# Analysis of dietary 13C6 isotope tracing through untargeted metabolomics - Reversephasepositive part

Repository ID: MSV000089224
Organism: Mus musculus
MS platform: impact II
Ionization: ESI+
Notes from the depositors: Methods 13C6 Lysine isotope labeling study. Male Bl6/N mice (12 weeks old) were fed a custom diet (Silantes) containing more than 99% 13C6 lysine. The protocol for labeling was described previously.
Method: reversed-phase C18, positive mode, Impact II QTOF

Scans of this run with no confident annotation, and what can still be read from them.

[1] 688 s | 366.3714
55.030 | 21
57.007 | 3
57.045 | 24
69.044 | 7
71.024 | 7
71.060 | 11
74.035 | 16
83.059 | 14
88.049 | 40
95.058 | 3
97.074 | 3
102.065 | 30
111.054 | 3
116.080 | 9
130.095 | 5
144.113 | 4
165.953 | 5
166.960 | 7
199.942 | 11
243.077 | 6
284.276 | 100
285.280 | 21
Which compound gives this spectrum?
Ion formula probably C24H48NO+. This scan alone may not settle the call.

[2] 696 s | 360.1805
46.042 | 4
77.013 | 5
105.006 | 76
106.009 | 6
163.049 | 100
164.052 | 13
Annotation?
Ion formula probably C20H26NO5+. This scan alone may not settle the call. Some main peaks are unassigned, so the spectrum may be mixed.

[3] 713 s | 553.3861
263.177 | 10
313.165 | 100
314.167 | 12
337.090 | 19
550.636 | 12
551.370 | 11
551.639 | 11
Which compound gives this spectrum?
Ion formula probably C30H58NaO5S+. This scan alone may not settle the call.
